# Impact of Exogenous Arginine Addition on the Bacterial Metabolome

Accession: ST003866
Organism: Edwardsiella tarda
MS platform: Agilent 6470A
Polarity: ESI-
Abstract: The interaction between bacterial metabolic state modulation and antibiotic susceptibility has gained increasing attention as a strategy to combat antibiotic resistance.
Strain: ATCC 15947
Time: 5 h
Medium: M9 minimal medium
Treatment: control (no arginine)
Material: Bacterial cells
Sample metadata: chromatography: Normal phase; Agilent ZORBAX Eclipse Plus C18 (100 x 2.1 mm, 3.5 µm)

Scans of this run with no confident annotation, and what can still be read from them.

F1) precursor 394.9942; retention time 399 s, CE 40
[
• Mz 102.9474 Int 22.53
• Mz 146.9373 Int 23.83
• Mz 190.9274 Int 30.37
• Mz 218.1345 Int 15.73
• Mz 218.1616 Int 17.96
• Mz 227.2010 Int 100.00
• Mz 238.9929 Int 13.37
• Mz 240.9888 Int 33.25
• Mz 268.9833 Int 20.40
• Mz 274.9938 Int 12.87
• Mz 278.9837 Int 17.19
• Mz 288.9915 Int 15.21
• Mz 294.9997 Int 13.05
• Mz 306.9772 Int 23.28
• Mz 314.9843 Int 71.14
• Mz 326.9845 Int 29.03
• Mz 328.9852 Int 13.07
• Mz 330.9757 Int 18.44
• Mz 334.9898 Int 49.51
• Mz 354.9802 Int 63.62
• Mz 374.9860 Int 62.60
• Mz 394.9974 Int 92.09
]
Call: Mass differences fit HF to 374.9860. The spectrum may be mixed.

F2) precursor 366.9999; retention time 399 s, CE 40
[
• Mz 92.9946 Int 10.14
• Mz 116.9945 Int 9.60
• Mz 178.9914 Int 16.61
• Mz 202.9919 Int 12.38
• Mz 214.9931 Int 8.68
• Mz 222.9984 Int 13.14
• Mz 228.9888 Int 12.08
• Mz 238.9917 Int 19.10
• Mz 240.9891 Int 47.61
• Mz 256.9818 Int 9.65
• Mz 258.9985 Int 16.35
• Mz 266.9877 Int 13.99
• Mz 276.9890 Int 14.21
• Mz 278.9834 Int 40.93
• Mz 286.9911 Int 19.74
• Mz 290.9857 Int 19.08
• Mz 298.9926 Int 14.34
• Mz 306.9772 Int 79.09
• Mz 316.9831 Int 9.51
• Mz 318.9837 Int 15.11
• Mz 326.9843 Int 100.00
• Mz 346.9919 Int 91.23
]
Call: Mass differences fit HF to 346.9919, C2H4O2 to 306.9772. The spectrum may be mixed.

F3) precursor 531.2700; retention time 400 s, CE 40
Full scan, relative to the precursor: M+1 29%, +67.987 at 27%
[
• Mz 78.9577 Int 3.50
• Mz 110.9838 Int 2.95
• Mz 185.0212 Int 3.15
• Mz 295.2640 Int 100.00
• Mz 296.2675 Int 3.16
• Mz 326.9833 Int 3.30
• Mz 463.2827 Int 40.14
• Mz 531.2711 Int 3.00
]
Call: Best ion formula, uncertain: C24H45NaO9P-. This ion alone may not settle the call.
Peak formulas, by exact mass: m/z 531.2711 precursor; m/z 463.2827 C23H44O7P- (loss of CHNaO2); m/z 295.2640 C19H35O2-

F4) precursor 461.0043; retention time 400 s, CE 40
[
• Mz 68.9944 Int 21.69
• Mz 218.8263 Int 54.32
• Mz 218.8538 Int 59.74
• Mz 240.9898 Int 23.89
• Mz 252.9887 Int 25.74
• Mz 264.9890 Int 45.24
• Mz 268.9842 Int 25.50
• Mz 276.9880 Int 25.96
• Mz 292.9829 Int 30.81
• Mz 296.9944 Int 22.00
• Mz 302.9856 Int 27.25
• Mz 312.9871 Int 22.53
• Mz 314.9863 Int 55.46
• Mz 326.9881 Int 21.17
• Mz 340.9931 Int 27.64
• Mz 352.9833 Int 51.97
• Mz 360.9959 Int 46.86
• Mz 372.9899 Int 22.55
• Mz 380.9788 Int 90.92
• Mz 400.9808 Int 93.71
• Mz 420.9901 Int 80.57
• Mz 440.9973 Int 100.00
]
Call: Mass differences fit HF to 440.9973, C2H4O2 to 400.9808. The spectrum may be mixed.

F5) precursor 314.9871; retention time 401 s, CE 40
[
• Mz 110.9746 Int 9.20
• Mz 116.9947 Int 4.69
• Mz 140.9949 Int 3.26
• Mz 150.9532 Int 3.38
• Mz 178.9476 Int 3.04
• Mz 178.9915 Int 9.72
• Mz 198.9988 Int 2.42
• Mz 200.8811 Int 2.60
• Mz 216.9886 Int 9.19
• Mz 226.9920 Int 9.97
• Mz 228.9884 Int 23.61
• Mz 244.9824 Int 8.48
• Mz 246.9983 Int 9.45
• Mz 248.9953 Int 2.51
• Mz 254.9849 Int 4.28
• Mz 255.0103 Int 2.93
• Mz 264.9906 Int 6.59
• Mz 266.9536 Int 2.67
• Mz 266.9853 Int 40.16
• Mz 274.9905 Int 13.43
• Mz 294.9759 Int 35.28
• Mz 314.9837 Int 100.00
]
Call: Best ion formula, uncertain: C18H4O4P-. Possibly formed in the source. The spectrum may be mixed.

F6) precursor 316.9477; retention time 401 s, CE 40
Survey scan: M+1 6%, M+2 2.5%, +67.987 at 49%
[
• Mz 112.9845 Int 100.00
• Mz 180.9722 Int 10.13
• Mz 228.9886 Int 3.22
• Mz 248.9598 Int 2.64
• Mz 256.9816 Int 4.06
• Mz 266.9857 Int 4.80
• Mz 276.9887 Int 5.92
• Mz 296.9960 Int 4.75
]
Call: Likely inorganic or metal-containing ion.

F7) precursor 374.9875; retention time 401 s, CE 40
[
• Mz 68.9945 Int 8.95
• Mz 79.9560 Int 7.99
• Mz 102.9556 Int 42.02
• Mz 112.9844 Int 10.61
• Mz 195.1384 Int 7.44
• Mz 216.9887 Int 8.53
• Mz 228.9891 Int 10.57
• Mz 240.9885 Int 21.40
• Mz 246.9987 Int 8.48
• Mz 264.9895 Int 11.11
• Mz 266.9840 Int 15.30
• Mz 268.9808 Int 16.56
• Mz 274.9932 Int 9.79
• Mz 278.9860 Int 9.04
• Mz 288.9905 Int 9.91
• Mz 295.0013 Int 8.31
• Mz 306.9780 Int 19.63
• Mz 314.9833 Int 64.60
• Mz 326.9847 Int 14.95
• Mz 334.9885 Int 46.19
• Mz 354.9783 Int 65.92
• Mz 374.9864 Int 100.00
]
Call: Mass differences fit HF to 354.9783. The spectrum may be mixed.

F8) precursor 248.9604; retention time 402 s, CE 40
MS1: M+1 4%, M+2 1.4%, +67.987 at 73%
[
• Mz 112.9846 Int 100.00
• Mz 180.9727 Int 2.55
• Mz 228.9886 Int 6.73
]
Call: Probably not a sample metabolite as such: salt cluster ion, C4O4F6Na-.

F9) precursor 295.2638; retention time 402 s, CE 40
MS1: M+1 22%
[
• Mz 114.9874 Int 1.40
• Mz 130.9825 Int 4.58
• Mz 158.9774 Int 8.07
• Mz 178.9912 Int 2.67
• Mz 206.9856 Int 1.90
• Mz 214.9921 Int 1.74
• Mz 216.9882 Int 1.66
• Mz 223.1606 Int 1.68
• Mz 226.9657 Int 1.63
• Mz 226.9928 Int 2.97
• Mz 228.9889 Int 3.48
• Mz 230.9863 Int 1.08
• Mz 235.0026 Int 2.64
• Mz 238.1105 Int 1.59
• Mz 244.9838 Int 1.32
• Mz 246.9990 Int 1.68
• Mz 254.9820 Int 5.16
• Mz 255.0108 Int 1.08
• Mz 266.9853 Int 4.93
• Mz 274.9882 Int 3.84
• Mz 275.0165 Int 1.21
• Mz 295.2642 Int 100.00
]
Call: Best ion formula, uncertain: C19H35O2-.

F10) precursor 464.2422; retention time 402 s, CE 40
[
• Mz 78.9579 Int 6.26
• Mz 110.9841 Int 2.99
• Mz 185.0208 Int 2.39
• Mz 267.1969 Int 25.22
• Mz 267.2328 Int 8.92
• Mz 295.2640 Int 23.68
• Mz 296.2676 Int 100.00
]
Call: The ion is C21H39NO8P-. This scan alone may not settle the call. Some main peaks are unassigned, so the spectrum may be mixed. The spectrum may be mixed.

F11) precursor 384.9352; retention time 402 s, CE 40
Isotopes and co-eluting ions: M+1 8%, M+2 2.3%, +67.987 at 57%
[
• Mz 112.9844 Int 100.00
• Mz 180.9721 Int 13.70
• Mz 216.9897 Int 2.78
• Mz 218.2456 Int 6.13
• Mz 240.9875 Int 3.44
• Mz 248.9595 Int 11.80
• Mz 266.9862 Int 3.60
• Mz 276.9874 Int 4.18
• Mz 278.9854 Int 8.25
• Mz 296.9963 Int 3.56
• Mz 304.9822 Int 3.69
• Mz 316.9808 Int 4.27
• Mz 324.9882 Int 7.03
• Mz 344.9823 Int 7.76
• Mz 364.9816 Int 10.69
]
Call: Probably not a sample metabolite as such: salt cluster ion, C6O6F9Na2-.

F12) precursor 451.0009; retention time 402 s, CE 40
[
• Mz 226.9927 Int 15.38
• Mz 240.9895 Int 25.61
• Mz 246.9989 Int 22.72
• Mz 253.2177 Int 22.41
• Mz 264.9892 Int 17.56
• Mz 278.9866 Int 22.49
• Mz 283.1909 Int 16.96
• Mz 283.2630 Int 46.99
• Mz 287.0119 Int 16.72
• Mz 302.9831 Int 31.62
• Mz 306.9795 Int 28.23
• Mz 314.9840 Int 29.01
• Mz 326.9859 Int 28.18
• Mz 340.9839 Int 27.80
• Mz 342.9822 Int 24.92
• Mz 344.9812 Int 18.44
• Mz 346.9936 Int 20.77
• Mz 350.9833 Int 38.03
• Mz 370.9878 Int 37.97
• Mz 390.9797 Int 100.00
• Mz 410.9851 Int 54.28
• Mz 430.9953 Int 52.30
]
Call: Mass differences fit HF to 430.9953, C2H4O2 to 390.9797. The spectrum may be mixed.

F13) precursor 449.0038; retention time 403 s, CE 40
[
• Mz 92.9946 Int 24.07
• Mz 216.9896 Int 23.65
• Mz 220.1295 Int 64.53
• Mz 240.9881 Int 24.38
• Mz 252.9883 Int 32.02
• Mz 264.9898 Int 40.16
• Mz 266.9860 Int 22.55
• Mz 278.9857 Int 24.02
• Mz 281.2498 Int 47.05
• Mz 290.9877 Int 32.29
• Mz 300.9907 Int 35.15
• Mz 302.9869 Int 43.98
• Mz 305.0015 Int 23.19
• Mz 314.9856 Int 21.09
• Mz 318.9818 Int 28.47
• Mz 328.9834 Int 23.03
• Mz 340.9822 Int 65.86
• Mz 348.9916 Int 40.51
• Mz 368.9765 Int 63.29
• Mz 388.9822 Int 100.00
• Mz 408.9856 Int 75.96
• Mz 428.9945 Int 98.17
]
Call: Mass differences fit HF to 428.9945, C2H4O2 to 388.9822. The spectrum may be mixed.

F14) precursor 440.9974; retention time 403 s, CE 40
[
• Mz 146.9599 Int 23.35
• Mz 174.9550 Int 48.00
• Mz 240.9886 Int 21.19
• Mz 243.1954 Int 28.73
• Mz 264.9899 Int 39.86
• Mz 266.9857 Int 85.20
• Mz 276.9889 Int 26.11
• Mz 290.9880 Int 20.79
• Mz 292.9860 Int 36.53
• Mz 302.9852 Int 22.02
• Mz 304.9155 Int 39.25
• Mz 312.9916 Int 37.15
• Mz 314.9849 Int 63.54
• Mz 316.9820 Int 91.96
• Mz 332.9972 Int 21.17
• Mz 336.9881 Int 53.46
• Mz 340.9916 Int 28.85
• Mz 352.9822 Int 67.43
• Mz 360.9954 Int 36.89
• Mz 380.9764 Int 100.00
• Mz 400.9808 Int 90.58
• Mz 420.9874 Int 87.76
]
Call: Mass differences fit C2H4O2 to 380.9764. The spectrum may be mixed.

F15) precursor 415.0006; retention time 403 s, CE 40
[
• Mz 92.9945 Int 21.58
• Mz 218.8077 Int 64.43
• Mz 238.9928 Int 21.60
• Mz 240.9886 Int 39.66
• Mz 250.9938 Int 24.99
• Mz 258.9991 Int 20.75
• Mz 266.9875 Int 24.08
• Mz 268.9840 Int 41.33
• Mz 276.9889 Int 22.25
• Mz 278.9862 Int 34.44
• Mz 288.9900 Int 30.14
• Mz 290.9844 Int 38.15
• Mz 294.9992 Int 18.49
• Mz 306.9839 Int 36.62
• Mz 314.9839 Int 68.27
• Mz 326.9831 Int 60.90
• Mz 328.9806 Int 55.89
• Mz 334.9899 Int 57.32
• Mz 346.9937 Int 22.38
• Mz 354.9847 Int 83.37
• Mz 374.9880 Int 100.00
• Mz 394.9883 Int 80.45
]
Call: Likely inorganic or metal-containing ion. This scan alone may not settle the call. The spectrum may be mixed.
